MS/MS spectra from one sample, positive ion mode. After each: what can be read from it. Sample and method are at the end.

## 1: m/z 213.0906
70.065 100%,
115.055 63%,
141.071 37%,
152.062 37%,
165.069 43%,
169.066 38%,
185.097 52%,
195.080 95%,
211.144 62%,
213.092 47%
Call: Neutral losses: H2O to 195.080, CO to 185.097. Small ions: 141.071 C11H9+, 115.055 C9H7+, 70.065 C4H8N+. Often a marker: 70.065 (proline immonium); isomers are possible. Retention time: 8.2 min.

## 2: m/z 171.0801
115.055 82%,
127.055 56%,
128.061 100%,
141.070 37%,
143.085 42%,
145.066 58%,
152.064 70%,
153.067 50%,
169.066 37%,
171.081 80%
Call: Neutral losses: CO to 143.085, CH2O to 141.070. Small ions: 143.085 C11H11+, 141.070 C11H9+, 127.055 C10H7+, 115.055 C9H7+. Retention time: 8.2 min.

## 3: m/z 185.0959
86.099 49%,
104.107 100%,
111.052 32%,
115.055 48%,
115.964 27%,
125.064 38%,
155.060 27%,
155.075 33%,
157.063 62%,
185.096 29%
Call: Best ion formula, uncertain: C13H13O+. This scan alone may not settle the call. Much of the strong signal is not assigned to this ion. Retention time: 8.2 min.

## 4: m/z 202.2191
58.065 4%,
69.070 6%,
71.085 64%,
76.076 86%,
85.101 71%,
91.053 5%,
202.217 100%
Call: No annotation. Retention time: 8.2 min.

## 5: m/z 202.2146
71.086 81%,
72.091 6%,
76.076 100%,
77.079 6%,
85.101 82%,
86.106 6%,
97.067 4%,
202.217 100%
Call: Likely formula C12H27NO ([M+H]+, ion C12H28NO+). (p = 0.87). Retention time: 8.3 min.
Assigned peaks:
71.086 = C5H11+ loss of C7H17NO
76.076 = C3H10NO+ loss of C9H18
85.101 = C6H13+ loss of C6H15NO
202.217 = C12H28NO+ (precursor)

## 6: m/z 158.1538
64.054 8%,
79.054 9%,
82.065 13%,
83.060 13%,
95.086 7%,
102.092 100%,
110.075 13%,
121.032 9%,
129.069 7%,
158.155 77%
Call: Likely formula C9H19NO ([M+H]+, ion C9H20NO+). (p = 0.80). Retention time: 8.3 min.
Assigned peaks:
79.054 = C6H7+ loss of C3H13NO
82.065 = C5H8N+ loss of C4H12O
95.086 = C7H11+ loss of C2H9NO
102.092 = C5H12NO+ loss of C4H8
158.155 = C9H20NO+ (precursor)

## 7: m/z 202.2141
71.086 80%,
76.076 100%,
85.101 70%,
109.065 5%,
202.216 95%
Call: Likely formula C12H27NO ([M+H]+, ion C12H28NO+). (p = 0.86). Retention time: 8.3 min.
Assigned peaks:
71.086 = C5H11+ loss of C7H17NO
76.076 = C3H10NO+ loss of C9H18
85.101 = C6H13+ loss of C6H15NO
202.216 = C12H28NO+ (precursor)

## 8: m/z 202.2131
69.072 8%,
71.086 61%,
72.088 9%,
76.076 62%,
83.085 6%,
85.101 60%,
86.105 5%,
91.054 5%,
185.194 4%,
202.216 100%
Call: Likely formula C12H27NO ([M+H]+, ion C12H28NO+). (p = 0.86). Retention time: 8.3 min.
Assigned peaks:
71.086 = C5H11+ loss of C7H17NO
76.076 = C3H10NO+ loss of C9H18
83.085 = C6H11+ loss of C6H17NO
85.101 = C6H13+ loss of C6H15NO
202.216 = C12H28NO+ (precursor)

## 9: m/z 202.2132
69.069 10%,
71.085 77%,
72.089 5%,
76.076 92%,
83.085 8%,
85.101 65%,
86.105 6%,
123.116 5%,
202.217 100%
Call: Likely formula C12H27NO ([M+H]+, ion C12H28NO+). (p = 0.87). Retention time: 8.3 min.
Assigned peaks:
69.069 = C5H9+ loss of C7H19NO
71.085 = C5H11+ loss of C7H17NO
76.076 = C3H10NO+ loss of C9H18
83.085 = C6H11+ loss of C6H17NO
85.101 = C6H13+ loss of C6H15NO
202.217 = C12H28NO+ (precursor)

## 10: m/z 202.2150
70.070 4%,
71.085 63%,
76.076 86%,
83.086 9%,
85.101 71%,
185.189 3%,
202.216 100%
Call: Likely formula C12H27NO ([M+H]+, ion C12H28NO+). (p = 0.86). Retention time: 8.4 min.
Assigned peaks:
71.085 = C5H11+ loss of C7H17NO
76.076 = C3H10NO+ loss of C9H18
83.086 = C6H11+ loss of C6H17NO
85.101 = C6H13+ loss of C6H15NO
185.189 = C12H25O+ loss of NH3
202.216 = C12H28NO+ (precursor)

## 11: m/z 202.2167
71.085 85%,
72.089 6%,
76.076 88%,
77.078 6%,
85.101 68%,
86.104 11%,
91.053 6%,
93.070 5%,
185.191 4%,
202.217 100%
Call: Likely formula C12H27NO ([M+H]+, ion C12H28NO+). (p = 0.85). Retention time: 8.4 min.
Assigned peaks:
71.085 = C5H11+ loss of C7H17NO
76.076 = C3H10NO+ loss of C9H18
85.101 = C6H13+ loss of C6H15NO
185.191 = C12H25O+ loss of NH3
202.217 = C12H28NO+ (precursor)

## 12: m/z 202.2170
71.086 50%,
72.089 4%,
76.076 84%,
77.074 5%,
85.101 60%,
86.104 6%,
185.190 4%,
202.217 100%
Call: Likely formula C12H27NO ([M+H]+, ion C12H28NO+). (p = 0.86). Retention time: 8.4 min.
Assigned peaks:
71.086 = C5H11+ loss of C7H17NO
76.076 = C3H10NO+ loss of C9H18
85.101 = C6H13+ loss of C6H15NO
185.190 = C12H25O+ loss of NH3
202.217 = C12H28NO+ (precursor)

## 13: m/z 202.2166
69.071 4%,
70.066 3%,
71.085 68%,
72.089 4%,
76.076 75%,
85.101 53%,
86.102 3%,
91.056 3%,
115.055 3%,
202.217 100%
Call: Likely formula C12H27NO ([M+H]+, ion C12H28NO+). (p = 0.86). Retention time: 8.4 min.
Assigned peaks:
69.071 = C5H9+ loss of C7H19NO
70.066 = C4H8N+ loss of C8H20O
71.085 = C5H11+ loss of C7H17NO
76.076 = C3H10NO+ loss of C9H18
85.101 = C6H13+ loss of C6H15NO
202.217 = C12H28NO+ (precursor)

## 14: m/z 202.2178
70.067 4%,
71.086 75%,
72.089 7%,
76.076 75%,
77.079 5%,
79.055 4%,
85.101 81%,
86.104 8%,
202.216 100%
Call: Likely formula C12H27NO ([M+H]+, ion C12H28NO+). (p = 0.86). Retention time: 8.5 min.
Assigned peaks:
71.086 = C5H11+ loss of C7H17NO
76.076 = C3H10NO+ loss of C9H18
85.101 = C6H13+ loss of C6H15NO
202.216 = C12H28NO+ (precursor)

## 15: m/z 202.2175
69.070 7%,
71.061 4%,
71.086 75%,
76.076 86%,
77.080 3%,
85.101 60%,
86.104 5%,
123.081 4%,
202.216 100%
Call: Likely formula C12H27NO ([M+H]+, ion C12H28NO+). (p = 0.86). Retention time: 8.5 min.
Assigned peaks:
69.070 = C5H9+ loss of C7H19NO
71.086 = C5H11+ loss of C7H17NO
76.076 = C3H10NO+ loss of C9H18
85.101 = C6H13+ loss of C6H15NO
202.216 = C12H28NO+ (precursor)

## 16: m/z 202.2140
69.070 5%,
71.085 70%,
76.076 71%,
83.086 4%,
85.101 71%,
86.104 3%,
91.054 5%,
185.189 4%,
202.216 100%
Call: Likely formula C12H27NO ([M+H]+, ion C12H28NO+). (p = 0.87). Retention time: 8.5 min.
Assigned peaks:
69.070 = C5H9+ loss of C7H19NO
71.085 = C5H11+ loss of C7H17NO
76.076 = C3H10NO+ loss of C9H18
83.086 = C6H11+ loss of C6H17NO
85.101 = C6H13+ loss of C6H15NO
185.189 = C12H25O+ loss of NH3
202.216 = C12H28NO+ (precursor)

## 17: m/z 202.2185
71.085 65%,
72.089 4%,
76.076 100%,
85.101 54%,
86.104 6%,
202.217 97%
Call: Likely formula C12H27NO ([M+H]+, ion C12H28NO+). (p = 0.85). Retention time: 8.5 min.
Assigned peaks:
71.085 = C5H11+ loss of C7H17NO
76.076 = C3H10NO+ loss of C9H18
85.101 = C6H13+ loss of C6H15NO
202.217 = C12H28NO+ (precursor)

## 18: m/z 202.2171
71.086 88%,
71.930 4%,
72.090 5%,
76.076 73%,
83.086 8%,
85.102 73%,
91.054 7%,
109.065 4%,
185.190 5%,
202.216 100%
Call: Likely formula C12H27NO ([M+H]+, ion C12H28NO+). (p = 0.86). Retention time: 8.6 min.
Assigned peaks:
71.086 = C5H11+ loss of C7H17NO
76.076 = C3H10NO+ loss of C9H18
83.086 = C6H11+ loss of C6H17NO
85.102 = C6H13+ loss of C6H15NO
185.190 = C12H25O+ loss of NH3
202.216 = C12H28NO+ (precursor)

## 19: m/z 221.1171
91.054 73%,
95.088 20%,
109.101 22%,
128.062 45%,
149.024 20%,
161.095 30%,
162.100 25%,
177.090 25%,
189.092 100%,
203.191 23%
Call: The ion is C13H17O3+. Retention time: 8.7 min.

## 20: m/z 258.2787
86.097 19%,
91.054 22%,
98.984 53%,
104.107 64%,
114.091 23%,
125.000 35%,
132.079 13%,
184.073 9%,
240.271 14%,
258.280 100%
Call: The ion is C16H36NO+. Retention time: 8.7 min.

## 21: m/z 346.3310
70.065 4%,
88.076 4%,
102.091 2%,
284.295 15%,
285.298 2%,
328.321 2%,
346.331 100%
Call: [M+H]+ of C20H43NO3; a weak lead is 2-[2-(2-hydroxyethoxy)ethyl-tetradecylamino]ethanol, CCCCCCCCCCCCCCN(CCO)CCOCCO or something close to it. (p = 0.54). Retention time: 8.7 min.
Possible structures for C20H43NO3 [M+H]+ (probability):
2-[2-(2-hydroxyethoxy)ethyl-tetradecylamino]ethanol, CCCCCCCCCCCCCCN(CCO)CCOCCO (0.54)
none of these (0.46)
Assigned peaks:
70.065 = C4H8N+
88.076 = C4H10NO+
102.091 = C5H12NO+
284.295 = C18H38NO+ loss of C2H6O2
328.321 = C20H42NO2+ loss of H2O
346.331 = C20H44NO3+ (precursor)

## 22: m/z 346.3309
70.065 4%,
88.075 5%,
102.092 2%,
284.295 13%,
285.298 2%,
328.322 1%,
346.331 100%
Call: [M+H]+ of C20H43NO3; a weak lead is 2-[2-(2-hydroxyethoxy)ethyl-tetradecylamino]ethanol, CCCCCCCCCCCCCCN(CCO)CCOCCO or something close to it. (p = 0.54). Retention time: 8.7 min.
Possible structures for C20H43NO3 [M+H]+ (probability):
2-[2-(2-hydroxyethoxy)ethyl-tetradecylamino]ethanol, CCCCCCCCCCCCCCN(CCO)CCOCCO (0.54)
none of these (0.46)
Assigned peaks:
70.065 = C4H8N+
88.075 = C4H10NO+
102.092 = C5H12NO+
284.295 = C18H38NO+ loss of C2H6O2
328.322 = C20H42NO2+ loss of H2O
346.331 = C20H44NO3+ (precursor)

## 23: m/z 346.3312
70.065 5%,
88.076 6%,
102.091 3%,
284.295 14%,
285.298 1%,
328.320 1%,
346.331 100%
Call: [M+H]+ of C20H43NO3; a weak lead is 2-[2-(2-hydroxyethoxy)ethyl-tetradecylamino]ethanol, CCCCCCCCCCCCCCN(CCO)CCOCCO or something close to it. (p = 0.54). Retention time: 8.8 min.
Possible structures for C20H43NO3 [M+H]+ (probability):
2-[2-(2-hydroxyethoxy)ethyl-tetradecylamino]ethanol, CCCCCCCCCCCCCCN(CCO)CCOCCO (0.54)
none of these (0.46)
Assigned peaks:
70.065 = C4H8N+
88.076 = C4H10NO+
102.091 = C5H12NO+
284.295 = C18H38NO+ loss of C2H6O2
328.320 = C20H42NO2+ loss of H2O
346.331 = C20H44NO3+ (precursor)

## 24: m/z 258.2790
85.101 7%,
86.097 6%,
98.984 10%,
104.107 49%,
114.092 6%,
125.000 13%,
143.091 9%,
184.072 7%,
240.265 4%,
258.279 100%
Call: Best ion formula, uncertain: C16H36NO+. (p = 0.87). Retention time: 8.8 min.
Assigned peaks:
85.101 = C6H13+ loss of C10H23NO
86.097 = C5H12N+ loss of C11H24O
104.107 = C5H14NO+ loss of C11H22
258.279 = C16H36NO+ (precursor)

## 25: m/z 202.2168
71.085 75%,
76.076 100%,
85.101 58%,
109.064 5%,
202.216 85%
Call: Likely formula C12H27NO ([M+H]+, ion C12H28NO+). (p = 0.86). Retention time: 8.8 min.
Assigned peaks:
71.085 = C5H11+ loss of C7H17NO
76.076 = C3H10NO+ loss of C9H18
85.101 = C6H13+ loss of C6H15NO
202.216 = C12H28NO+ (precursor)

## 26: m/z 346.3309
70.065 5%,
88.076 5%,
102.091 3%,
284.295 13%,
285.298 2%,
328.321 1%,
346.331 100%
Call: [M+H]+ of C20H43NO3; a weak lead is 2-[2-(2-hydroxyethoxy)ethyl-tetradecylamino]ethanol, CCCCCCCCCCCCCCN(CCO)CCOCCO or something close to it. (p = 0.54). Retention time: 8.8 min.
Possible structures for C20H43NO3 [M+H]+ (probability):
2-[2-(2-hydroxyethoxy)ethyl-tetradecylamino]ethanol, CCCCCCCCCCCCCCN(CCO)CCOCCO (0.54)
none of these (0.46)
Assigned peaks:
70.065 = C4H8N+
88.076 = C4H10NO+
102.091 = C5H12NO+
284.295 = C18H38NO+ loss of C2H6O2
328.321 = C20H42NO2+ loss of H2O
346.331 = C20H44NO3+ (precursor)

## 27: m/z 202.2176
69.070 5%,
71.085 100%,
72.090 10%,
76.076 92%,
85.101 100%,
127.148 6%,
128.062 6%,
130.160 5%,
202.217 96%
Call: Likely formula C12H27NO ([M+H]+, ion C12H28NO+). (p = 0.86). Retention time: 8.8 min.
Assigned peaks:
69.070 = C5H9+ loss of C7H19NO
71.085 = C5H11+ loss of C7H17NO
76.076 = C3H10NO+ loss of C9H18
85.101 = C6H13+ loss of C6H15NO
127.148 = C9H19+ loss of C3H9NO
202.217 = C12H28NO+ (precursor)

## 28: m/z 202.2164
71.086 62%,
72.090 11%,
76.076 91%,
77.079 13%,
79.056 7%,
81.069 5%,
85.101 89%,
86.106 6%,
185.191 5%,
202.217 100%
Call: Likely formula C12H27NO ([M+H]+, ion C12H28NO+). (p = 0.86). Retention time: 8.9 min.
Assigned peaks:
71.086 = C5H11+ loss of C7H17NO
76.076 = C3H10NO+ loss of C9H18
81.069 = C6H9+ loss of C6H19NO
85.101 = C6H13+ loss of C6H15NO
185.191 = C12H25O+ loss of NH3
202.217 = C12H28NO+ (precursor)

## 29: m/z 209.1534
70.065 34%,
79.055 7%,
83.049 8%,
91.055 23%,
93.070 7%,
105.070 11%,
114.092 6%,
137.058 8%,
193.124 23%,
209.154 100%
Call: Small ions: 105.070 C8H9+, 93.070 C7H9+, 91.055 C7H7+, 79.055 C6H7+. Often a marker: 91.055 (benzyl or tropylium); isomers are possible. Retention time: 8.9 min.

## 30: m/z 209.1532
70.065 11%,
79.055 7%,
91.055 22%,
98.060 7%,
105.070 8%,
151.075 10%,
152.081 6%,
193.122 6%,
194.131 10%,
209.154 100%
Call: Small ions: 152.081 C7H10N3O+, 105.070 C8H9+, 91.055 C7H7+, 79.055 C6H7+. Often a marker: 91.055 (benzyl or tropylium); isomers are possible. Retention time: 8.9 min.

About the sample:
Species: Penicillium citrinum
Instrument: impact II
Preparation in this study: Fungal extracts analyzed on a Bruker Impact II QTOF mass spectrometer.
Run details: material: fungal extract
Study: Set of Amazonian fungal strains part 3
MassIVE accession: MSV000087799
